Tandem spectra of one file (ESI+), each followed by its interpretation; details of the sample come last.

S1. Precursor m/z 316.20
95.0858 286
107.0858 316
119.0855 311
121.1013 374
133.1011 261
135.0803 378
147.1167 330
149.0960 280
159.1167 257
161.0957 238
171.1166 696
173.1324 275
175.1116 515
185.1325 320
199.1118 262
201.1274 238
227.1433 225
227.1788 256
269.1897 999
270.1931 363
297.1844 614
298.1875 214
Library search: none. No formula scored well. By mass alone: 173.1324 C13H17+, 171.1166 C13H15+, 159.1167 C12H15+, 149.0960 C10H13O+, 135.0803 C9H11O+, 119.0855 C9H11+, 107.0858 C8H11+, 95.0858 C7H11+. tR 4.7 min.

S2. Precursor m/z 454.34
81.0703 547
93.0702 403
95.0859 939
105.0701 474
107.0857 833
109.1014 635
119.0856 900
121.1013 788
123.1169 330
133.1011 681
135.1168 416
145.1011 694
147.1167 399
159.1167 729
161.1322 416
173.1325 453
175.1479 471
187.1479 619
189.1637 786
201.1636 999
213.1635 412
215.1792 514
The ion is C30H45O3+. What was isolated is the M+1 isotope of that ion. Estimated probability 0.97. tR 4.5 min.

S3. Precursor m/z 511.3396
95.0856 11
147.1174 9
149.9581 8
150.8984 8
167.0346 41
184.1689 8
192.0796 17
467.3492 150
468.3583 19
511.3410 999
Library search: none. No formula scored well. By mass alone: 95.0856 C7H11+. tR 4.5 min.

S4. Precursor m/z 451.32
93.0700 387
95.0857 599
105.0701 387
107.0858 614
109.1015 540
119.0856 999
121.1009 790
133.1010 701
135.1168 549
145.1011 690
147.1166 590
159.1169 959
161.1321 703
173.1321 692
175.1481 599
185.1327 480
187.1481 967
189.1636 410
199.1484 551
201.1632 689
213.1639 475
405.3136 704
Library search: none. No formula scored well. By mass alone: 173.1321 C13H17+, 161.1321 C12H17+, 159.1169 C12H15+, 119.0856 C9H11+, 109.1015 C8H13+, 107.0858 C8H11+, 105.0701 C8H9+, 95.0857 C7H11+, 93.0700 C7H9+. tR 4.5 min.

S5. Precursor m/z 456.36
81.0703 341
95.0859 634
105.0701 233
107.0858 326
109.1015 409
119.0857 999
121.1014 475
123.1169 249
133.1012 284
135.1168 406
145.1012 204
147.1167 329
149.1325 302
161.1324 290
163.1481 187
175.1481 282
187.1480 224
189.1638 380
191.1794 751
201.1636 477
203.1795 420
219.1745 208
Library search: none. No formula scored well. By mass alone: 163.1481 C12H19+, 161.1324 C12H17+, 149.1325 C11H17+, 123.1169 C9H15+, 119.0857 C9H11+, 109.1015 C8H13+, 107.0858 C8H11+, 105.0701 C8H9+, 95.0859 C7H11+, 81.0703 C6H9+. tR 4.6 min.

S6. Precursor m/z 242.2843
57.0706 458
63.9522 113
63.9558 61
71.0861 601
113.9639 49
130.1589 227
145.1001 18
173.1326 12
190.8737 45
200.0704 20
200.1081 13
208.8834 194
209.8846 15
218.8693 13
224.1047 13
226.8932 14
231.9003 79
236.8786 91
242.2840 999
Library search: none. No formula scored well. By mass alone: 130.1589 C8H20N+, 71.0861 C5H11+, 57.0706 C4H9+. tR 4.5 min.

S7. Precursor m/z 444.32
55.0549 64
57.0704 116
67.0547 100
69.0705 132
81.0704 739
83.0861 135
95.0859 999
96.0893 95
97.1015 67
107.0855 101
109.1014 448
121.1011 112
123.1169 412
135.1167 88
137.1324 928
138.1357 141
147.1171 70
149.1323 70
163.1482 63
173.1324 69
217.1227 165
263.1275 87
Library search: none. No formula scored well. By mass alone: 173.1324 C13H17+, 163.1482 C12H19+, 149.1323 C11H17+, 137.1324 C10H17+, 123.1169 C9H15+, 109.1014 C8H13+, 107.0855 C8H11+, 97.1015 C7H13+, 95.0859 C7H11+, 83.0861 C6H11+, 81.0704 C6H9+, 69.0705 C5H9+, 67.0547 C5H7+, 57.0704 C4H9+, 55.0549 C4H7+. tR 4.5 min.

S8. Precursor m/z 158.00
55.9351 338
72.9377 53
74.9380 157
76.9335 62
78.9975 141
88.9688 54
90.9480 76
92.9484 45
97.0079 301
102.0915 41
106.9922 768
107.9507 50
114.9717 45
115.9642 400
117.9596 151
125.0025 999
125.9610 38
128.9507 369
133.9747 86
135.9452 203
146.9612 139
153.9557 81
Reads as inorganic or metal-containing ion. Estimated probability 0.80. tR 4.4 min.

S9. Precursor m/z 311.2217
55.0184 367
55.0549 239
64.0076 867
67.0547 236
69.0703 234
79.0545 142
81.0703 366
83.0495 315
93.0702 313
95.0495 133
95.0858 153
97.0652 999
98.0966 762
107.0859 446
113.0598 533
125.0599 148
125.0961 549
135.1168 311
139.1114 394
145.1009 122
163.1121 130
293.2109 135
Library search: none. No formula scored well. By mass alone: 163.1121 C11H15O+, 125.0961 C8H13O+, 125.0599 C7H9O2+, 113.0598 C6H9O2+, 107.0859 C8H11+, 98.0966 C6H12N+, 97.0652 C6H9O+, 95.0858 C7H11+, 95.0495 C6H7O+, 93.0702 C7H9+, 83.0495 C5H7O+, 81.0703 C6H9+, 79.0545 C6H7+, 69.0703 C5H9+, 67.0547 C5H7+, 55.0549 C4H7+, 55.0184 C3H3O+. tR 4.4 min.

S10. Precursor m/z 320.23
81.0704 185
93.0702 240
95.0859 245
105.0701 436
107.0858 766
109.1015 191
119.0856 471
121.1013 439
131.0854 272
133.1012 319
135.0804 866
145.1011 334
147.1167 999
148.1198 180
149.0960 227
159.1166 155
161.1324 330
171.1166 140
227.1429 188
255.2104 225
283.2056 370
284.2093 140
Ion formula probably C20H31O3+. What was isolated is the M+1 isotope of that ion. Estimated probability 0.88. tR 4.6 min.

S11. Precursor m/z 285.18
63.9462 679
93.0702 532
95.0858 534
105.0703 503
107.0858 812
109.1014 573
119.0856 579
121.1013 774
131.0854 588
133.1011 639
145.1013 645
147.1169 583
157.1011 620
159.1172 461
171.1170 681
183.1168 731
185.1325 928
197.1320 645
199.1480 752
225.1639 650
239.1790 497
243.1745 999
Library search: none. No formula scored well. By mass alone: 119.0856 C9H11+, 109.1014 C8H13+, 107.0858 C8H11+, 105.0703 C8H9+, 95.0858 C7H11+, 93.0702 C7H9+. tR 4.6 min.

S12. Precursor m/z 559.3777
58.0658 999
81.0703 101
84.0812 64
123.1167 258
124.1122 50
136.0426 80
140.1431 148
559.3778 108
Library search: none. No formula scored well. By mass alone: 140.1431 C9H18N+, 124.1122 C8H14N+, 123.1167 C9H15+, 84.0812 C5H10N+, 81.0703 C6H9+, 58.0658 C3H8N+. tR 4.6 min.

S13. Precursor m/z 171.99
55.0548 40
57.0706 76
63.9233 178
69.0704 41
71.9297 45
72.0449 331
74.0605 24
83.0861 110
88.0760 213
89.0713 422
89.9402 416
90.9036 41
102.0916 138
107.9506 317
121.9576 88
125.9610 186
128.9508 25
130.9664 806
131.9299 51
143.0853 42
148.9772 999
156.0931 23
Reads as inorganic or metal-containing ion. Estimated probability 0.80. tR 4.4 min.

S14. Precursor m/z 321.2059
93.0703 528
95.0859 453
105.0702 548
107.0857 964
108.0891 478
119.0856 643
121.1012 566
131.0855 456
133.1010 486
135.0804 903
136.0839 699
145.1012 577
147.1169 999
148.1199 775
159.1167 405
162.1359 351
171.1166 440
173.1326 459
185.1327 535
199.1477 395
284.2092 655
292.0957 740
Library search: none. No formula scored well. By mass alone: 173.1326 C13H17+, 171.1166 C13H15+, 159.1167 C12H15+, 135.0804 C9H11O+, 131.0855 C10H11+, 119.0856 C9H11+, 107.0857 C8H11+, 105.0702 C8H9+, 95.0859 C7H11+, 93.0703 C7H9+. tR 4.6 min.

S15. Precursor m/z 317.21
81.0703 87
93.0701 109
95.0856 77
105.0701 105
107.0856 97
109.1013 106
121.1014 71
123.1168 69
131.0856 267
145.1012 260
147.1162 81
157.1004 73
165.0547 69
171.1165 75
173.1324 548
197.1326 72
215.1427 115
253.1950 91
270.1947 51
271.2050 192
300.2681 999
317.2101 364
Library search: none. No formula scored well. By mass alone: 173.1324 C13H17+, 171.1165 C13H15+, 131.0856 C10H11+, 123.1168 C9H15+, 109.1013 C8H13+, 107.0856 C8H11+, 105.0701 C8H9+, 95.0856 C7H11+, 93.0701 C7H9+, 81.0703 C6H9+. tR 4.5 min.

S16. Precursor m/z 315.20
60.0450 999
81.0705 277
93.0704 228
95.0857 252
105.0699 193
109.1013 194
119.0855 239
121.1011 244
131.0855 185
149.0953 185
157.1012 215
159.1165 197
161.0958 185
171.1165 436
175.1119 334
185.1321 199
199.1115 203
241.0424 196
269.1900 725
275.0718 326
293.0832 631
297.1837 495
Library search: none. No formula scored well. By mass alone: 109.1013 C8H13+, 105.0699 C8H9+, 95.0857 C7H11+, 93.0704 C7H9+, 81.0705 C6H9+, 60.0450 C2H6NO+. tR 4.7 min.

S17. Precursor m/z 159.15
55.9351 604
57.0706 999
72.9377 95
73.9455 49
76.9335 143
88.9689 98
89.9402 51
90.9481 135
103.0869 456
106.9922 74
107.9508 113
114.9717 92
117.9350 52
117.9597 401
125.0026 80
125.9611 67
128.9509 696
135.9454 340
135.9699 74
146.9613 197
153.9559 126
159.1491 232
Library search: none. No formula scored well. By mass alone: 103.0869 C4H11N2O+, 57.0706 C4H9+. tR 4.5 min.

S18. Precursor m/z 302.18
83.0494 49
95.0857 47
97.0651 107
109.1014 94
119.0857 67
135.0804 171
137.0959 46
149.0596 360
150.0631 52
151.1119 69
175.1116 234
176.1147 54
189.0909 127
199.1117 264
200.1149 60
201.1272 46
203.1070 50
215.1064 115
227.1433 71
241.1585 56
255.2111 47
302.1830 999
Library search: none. No formula scored well. By mass alone: 151.1119 C10H15O+, 109.1014 C8H13+, 97.0651 C6H9O+, 95.0857 C7H11+, 83.0494 C5H7O+. tR 4.7 min.

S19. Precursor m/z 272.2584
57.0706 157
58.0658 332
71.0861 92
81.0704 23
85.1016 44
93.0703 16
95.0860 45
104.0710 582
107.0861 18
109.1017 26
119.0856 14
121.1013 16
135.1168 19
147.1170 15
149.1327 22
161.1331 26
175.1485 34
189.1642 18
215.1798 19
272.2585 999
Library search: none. No formula scored well. By mass alone: 104.0710 C4H10NO2+, 85.1016 C6H13+, 71.0861 C5H11+, 58.0658 C3H8N+, 57.0706 C4H9+. tR 4.5 min.

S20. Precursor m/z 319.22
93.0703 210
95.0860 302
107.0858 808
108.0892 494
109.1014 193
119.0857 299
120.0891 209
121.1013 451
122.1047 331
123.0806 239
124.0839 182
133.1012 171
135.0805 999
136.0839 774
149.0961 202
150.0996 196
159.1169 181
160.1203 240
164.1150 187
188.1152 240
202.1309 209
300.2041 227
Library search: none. No formula scored well. By mass alone: 159.1169 C12H15+, 119.0857 C9H11+, 109.1014 C8H13+, 107.0858 C8H11+, 95.0860 C7H11+, 93.0703 C7H9+. tR 4.7 min.

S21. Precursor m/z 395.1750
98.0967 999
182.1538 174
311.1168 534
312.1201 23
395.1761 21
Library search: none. No formula scored well. By mass alone: 98.0967 C6H12N+. tR 4.4 min.

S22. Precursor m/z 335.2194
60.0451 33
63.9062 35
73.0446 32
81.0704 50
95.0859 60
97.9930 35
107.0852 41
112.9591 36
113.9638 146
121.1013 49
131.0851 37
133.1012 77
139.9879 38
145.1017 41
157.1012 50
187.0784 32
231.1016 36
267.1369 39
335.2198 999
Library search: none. No formula scored well. By mass alone: 131.0851 C10H11+, 107.0852 C8H11+, 95.0859 C7H11+, 81.0704 C6H9+, 60.0451 C2H6NO+. tR 4.6 min.

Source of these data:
Source: Euphorbiaceae
Acquired on: Q-Exactive Plus
Preparation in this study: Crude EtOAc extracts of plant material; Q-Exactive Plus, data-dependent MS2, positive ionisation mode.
Extract: ethyl acetate
Setting: New Caledonia
Material: plant crude extract
Method: Q-Exactive Plus, ddMS2, positive mode
Data set: New Caledonian Euphorbiaceae part1
